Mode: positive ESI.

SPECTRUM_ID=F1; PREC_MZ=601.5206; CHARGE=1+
57.071 / 174 C4H9+
67.055 / 205 C5H7+
71.086 / 196 C5H11+
81.070 / 372 C6H9+
83.086 / 178 C6H11+
85.102 / 164 C6H13+
93.070 / 271 C7H9+
95.086 / 485 C7H11+
107.086 / 136 C8H11+
109.101 / 321 C8H13+
121.101 / 228 C9H13+
123.117 / 153 C9H15+
217.816 / 133
601.518 / 1000 C39H69O4+ (precursor)
//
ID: Best ion formula, uncertain: C39H69O4+. It comes off at 26.1 min.

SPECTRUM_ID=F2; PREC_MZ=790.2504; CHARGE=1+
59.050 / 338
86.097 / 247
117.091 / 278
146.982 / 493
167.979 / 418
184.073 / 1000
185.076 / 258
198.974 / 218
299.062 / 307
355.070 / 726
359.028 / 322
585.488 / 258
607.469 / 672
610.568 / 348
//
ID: By mass alone: 117.091 C6H13O2+, 86.097 C5H12N+, 59.050 C3H7O+. Formula: undetermined. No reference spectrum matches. It comes off at 26.1 min.

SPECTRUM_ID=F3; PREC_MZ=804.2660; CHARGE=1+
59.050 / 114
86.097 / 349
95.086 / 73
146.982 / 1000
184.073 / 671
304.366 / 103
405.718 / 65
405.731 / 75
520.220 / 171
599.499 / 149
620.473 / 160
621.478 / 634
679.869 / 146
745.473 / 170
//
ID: By mass alone: 95.086 C7H11+, 86.097 C5H12N+, 59.050 C3H7O+. Formula: undetermined. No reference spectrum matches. It comes off at 26.1 min.

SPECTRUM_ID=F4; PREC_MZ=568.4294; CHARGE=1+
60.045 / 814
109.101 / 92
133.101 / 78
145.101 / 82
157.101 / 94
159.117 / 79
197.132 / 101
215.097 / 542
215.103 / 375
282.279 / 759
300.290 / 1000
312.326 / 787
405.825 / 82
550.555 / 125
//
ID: By mass alone: 159.117 C12H15+, 157.101 C12H13+, 145.101 C11H13+, 133.101 C10H13+, 109.101 C8H13+, 60.045 C2H6NO+. Formula: undetermined. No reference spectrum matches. It comes off at 26.1 min.

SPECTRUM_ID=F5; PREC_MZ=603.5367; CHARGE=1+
57.071 / 284 C4H9+
67.055 / 265 C5H7+
69.071 / 126 C5H9+
71.086 / 303 C5H11+
81.070 / 556 C6H9+
83.086 / 220 C6H11+
85.102 / 236 C6H13+
95.086 / 577 C7H11+
97.102 / 210 C7H13+
109.101 / 310 C8H13+
123.117 / 250 C9H15+
137.132 / 153 C10H17+
263.237 / 131 C18H31O+
603.534 / 1000 C39H71O4+ (precursor)
//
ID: Ion C39H71O4+, likely [M+H-H2O]+ of C39H72O5; structure open. It comes off at 26.1 min.

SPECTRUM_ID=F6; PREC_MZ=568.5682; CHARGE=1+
60.045 / 589 C2H6NO+
95.086 / 101 C7H11+
109.101 / 140 C8H13+
119.085 / 99 C9H11+
135.117 / 81 C10H15+
145.101 / 116 C11H13+
147.117 / 89 C11H15+
282.279 / 654 C18H36NO+
300.290 / 1000 C18H38NO2+
304.364 / 117
312.326 / 638 C20H42NO+
405.484 / 111
550.555 / 107 C36H72NO2+
568.566 / 462 C36H74NO3+ (precursor)
//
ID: Likely the lipid Cer 36:0;O2 (C36H73NO3, [M+H]+). It comes off at 26.1 min.

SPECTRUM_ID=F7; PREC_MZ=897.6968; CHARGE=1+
81.070 / 45 C6H9+
87.045 / 35 C4H7O2+
95.086 / 33 C7H11+
99.081 / 48 C6H11O+
115.076 / 85 C6H11O2+
117.091 / 283 C6H13O2+
158.117 / 29
175.133 / 123 C9H19O3+
233.175 / 52 C12H25O4+
595.472 / 74
597.488 / 129
617.454 / 168 C39H62NaO4+
619.469 / 275 C39H64NaO4+
897.693 / 1000 C57H94NaO6+ (precursor)
//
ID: Best ion formula, uncertain: C57H94NaO6+. It comes off at 26.1 min.

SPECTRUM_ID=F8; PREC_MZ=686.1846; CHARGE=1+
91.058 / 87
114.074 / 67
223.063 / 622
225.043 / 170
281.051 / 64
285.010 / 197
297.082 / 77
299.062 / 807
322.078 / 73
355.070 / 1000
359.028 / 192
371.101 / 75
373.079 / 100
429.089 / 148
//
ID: Likely siloxane background ion. It comes off at 26.2 min.

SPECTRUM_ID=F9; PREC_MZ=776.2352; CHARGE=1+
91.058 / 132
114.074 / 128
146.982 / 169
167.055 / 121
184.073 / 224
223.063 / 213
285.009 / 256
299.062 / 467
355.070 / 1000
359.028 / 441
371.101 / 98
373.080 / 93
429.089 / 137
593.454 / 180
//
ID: Likely siloxane background ion. It comes off at 26.2 min.

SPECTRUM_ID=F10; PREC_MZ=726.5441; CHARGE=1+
81.070 / 18
194.190 / 36
196.206 / 166 C13H26N+
208.206 / 1000 C14H26N+
210.222 / 25
226.216 / 72 C14H28NO+
236.237 / 44 C16H30N+
335.258 / 42 C21H35O3+
356.352 / 26
534.524 / 40
546.524 / 136 C36H68NO2+
548.540 / 52 C36H70NO2+
564.535 / 28
685.435 / 48
//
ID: Ion C41H77NO7P+, likely [M+H]+ of C41H76NO7P; structure open. It comes off at 26.3 min.

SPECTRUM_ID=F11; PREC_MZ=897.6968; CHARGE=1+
81.071 / 30 C6H9+
87.045 / 36 C4H7O2+
99.081 / 44 C6H11O+
108.086 / 30
115.076 / 65 C6H11O2+
117.091 / 192 C6H13O2+
121.101 / 34 C9H13+
175.133 / 91 C9H19O3+
233.175 / 34 C12H25O4+
595.472 / 76
597.488 / 134
617.454 / 157 C39H62NaO4+
619.470 / 247 C39H64NaO4+
897.693 / 1000 C57H94NaO6+ (precursor)
//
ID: Best ion formula, uncertain: C57H94NaO6+. It comes off at 26.3 min.

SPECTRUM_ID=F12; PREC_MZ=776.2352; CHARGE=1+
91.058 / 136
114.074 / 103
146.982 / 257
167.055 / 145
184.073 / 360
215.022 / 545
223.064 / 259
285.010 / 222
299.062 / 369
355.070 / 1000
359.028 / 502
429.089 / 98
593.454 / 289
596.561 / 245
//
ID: Likely siloxane background ion. A better scan would help confirm this. It comes off at 26.3 min.

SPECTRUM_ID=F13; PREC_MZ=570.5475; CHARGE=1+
60.045 / 65 C2H6NO+
81.070 / 41 C6H9+
95.086 / 82 C7H11+
109.101 / 178 C8H13+
110.105 / 51
127.112 / 47 C8H15O+
196.206 / 157 C13H26N+
214.216 / 245 C13H28NO+
228.232 / 50 C14H30NO+
242.248 / 74 C15H32NO+
304.365 / 56
356.352 / 49 C22H46NO2+
534.524 / 109 C35H68NO2+
552.535 / 1000 C35H70NO3+
//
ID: Tentatively the lipid Cer 35:0;O3 (C35H71NO4, [M+H]+). It comes off at 26.3 min.

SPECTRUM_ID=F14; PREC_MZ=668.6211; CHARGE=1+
75.931 / 14
215.125 / 302
283.263 / 1000 C18H35O2+
311.294 / 935 C20H39O2+
355.070 / 15
405.682 / 15
405.764 / 15
405.779 / 22
405.804 / 15
438.136 / 15
484.036 / 15
500.429 / 14
650.635 / 30
668.619 / 214 C41H82NO5+ (precursor)
//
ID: Best ion formula, uncertain: C41H82NO5+. It comes off at 26.4 min.

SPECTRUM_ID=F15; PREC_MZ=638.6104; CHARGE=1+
59.050 / 38
114.969 / 20
116.969 / 19
141.104 / 20
147.142 / 18
156.992 / 19
283.263 / 927 C18H35O2+
293.895 / 21
311.294 / 1000 C20H39O2+
335.958 / 22
395.164 / 20
405.670 / 26
638.608 / 350 C40H80NO4+ (precursor)
//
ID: Best ion formula, uncertain: C40H80NO4+. It comes off at 26.4 min.

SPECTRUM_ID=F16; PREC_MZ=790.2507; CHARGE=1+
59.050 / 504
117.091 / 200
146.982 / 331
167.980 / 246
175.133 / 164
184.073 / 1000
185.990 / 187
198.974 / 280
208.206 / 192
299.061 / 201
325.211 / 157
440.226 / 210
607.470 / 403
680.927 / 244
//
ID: By mass alone: 117.091 C6H13O2+, 59.050 C3H7O+. Formula: undetermined. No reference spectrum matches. It comes off at 26.4 min.

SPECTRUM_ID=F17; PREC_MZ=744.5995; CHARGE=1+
71.086 / 54 C5H11+
81.070 / 108 C6H9+
95.086 / 111 C7H11+
109.101 / 73 C8H13+
123.117 / 67 C9H15+
194.190 / 63 C13H24N+
196.206 / 207 C13H26N+
208.206 / 997 C14H26N+
215.046 / 310
226.216 / 87 C14H28NO+
534.524 / 65 C35H68NO2+
546.524 / 214 C36H68NO2+
564.535 / 68 C36H70NO3+
603.534 / 1000 C39H71O4+
//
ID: Best ion formula, uncertain: C42H82NO9+. It comes off at 26.4 min.

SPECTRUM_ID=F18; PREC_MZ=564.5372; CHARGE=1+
60.045 / 15
95.086 / 14
121.101 / 19
135.117 / 17
191.179 / 14
194.190 / 48 C13H24N+
196.206 / 238 C13H26N+
208.206 / 1000 C14H26N+
226.216 / 146 C14H28NO+
236.237 / 16
356.352 / 18
534.524 / 19
546.524 / 46 C36H68NO2+
564.535 / 26 C36H70NO3+ (precursor)
//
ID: Ion C36H70NO3+, likely [M+H]+ of C36H69NO3; structure open. It comes off at 26.4 min.

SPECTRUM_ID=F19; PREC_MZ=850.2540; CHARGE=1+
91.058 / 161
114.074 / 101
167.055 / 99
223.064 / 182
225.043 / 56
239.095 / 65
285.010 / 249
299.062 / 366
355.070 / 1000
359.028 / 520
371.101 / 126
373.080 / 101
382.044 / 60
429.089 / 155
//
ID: Likely siloxane background ion. It comes off at 26.4 min.

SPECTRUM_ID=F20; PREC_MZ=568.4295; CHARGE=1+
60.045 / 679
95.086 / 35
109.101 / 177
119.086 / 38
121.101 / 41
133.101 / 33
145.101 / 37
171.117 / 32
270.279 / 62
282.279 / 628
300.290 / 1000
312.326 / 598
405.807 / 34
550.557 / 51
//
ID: By mass alone: 109.101 C8H13+, 60.045 C2H6NO+. Formula: undetermined. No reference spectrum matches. It comes off at 26.4 min.

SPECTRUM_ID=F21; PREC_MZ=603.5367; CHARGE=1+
57.071 / 239 C4H9+
67.055 / 316 C5H7+
69.070 / 156 C5H9+
71.086 / 340 C5H11+
81.070 / 532 C6H9+
83.086 / 232 C6H11+
85.102 / 288 C6H13+
95.086 / 633 C7H11+
97.102 / 243 C7H13+
109.101 / 345 C8H13+
111.117 / 137 C8H15+
123.117 / 309 C9H15+
137.132 / 131 C10H17+
603.535 / 1000 C39H71O4+ (precursor)
//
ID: Ion C39H71O4+, likely [M+H-H2O]+ of C39H72O5; structure open. Class: Glycerolipids. It comes off at 26.4 min.

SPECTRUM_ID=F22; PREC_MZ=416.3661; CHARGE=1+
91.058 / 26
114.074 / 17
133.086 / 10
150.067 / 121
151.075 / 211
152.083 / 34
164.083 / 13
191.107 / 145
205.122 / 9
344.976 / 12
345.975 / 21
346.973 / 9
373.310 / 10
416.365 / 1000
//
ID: Candidate ion formulas, none certain: C24H51NO2P+, score 0.10. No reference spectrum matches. It comes off at 26.5 min.

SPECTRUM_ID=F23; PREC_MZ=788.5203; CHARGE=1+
59.050 / 28 C3H7O+
167.980 / 154
184.073 / 184
185.990 / 82
325.212 / 50
329.242 / 48
439.222 / 140 C21H37NaO6P+
443.253 / 54 C21H41NaO6P+
461.204 / 25
482.264 / 18 C23H42NNaO6P+
504.246 / 123
508.276 / 40
745.475 / 58
788.517 / 1000 C43H76NNaO8P+ (precursor)
//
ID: Best ion formula, uncertain: C43H76NNaO8P+. It comes off at 26.5 min.

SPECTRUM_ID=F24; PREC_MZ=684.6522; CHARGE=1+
60.045 / 268 C2H6NO+
215.115 / 159
215.121 / 1000
264.268 / 247 C18H34N+
265.252 / 174 C18H33O+
282.279 / 476 C18H36NO+
300.290 / 338 C18H38NO2+
304.366 / 106
359.028 / 229
405.934 / 86
405.962 / 85
630.619 / 94 C42H80NO2+
648.629 / 126 C42H82NO3+
666.639 / 423 C42H84NO4+
//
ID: Composition C42H86NO5+; not identified further. It comes off at 26.5 min.

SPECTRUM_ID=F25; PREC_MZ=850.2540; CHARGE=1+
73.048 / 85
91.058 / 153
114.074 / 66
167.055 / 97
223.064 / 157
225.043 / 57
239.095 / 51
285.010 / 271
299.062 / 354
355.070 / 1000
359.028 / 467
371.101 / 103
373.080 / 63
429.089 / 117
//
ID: Likely siloxane background ion. It comes off at 26.5 min.

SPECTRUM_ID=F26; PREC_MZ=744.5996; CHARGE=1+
71.086 / 37
81.070 / 76 C6H9+
83.086 / 40 C6H11+
85.102 / 49 C6H13+
95.086 / 109 C7H11+
97.101 / 36
109.101 / 67 C8H13+
123.117 / 70 C9H15+
137.133 / 32
208.206 / 127 C14H26N+
263.237 / 59 C18H31O+
267.268 / 45 C18H35O+
306.279 / 28
603.534 / 1000 C39H71O4+
//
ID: Best ion formula, uncertain: C42H82NO9+. It comes off at 26.5 min.

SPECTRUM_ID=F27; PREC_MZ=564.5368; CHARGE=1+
91.058 / 25
109.101 / 24
167.055 / 30
180.174 / 32
194.190 / 97 C13H24N+
196.206 / 273 C13H26N+
208.206 / 1000 C14H26N+
215.164 / 47 C12H23O3+
215.169 / 359
226.216 / 173 C14H28NO+
304.377 / 33
406.158 / 35
546.523 / 86 C36H68NO2+
564.535 / 34 C36H70NO3+ (precursor)
//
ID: Ion C36H70NO3+, likely [M+H]+ of C36H69NO3; structure open. It comes off at 26.6 min.

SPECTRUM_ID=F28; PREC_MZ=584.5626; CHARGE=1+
60.045 / 93 C2H6NO+
81.070 / 32
83.086 / 29
95.086 / 57 C7H11+
109.101 / 29
198.221 / 30
210.222 / 266 C14H28N+
228.232 / 350 C14H30NO+
256.263 / 27
356.352 / 97 C22H46NO2+
406.065 / 32
406.079 / 37
548.539 / 112 C36H70NO2+
566.550 / 1000 C36H72NO3+
//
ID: Tentatively the lipid Cer 36:0;O3 (C36H73NO4, [M+H]+). It comes off at 26.7 min.

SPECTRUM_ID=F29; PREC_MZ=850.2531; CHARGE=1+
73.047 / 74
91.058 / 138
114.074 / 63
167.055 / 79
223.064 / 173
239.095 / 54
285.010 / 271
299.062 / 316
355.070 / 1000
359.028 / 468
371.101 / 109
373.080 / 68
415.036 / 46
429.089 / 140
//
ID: Likely siloxane background ion. It comes off at 26.7 min.

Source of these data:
Sample origin: Euploea core
Instrument: Q Exactive
Study design: Untargeted metabolomics of a gut segment (midgut, MG1) from the butterfly Euploea core.
Dataset: Euploeacore ECMG1gutsegment untargeted mzxml
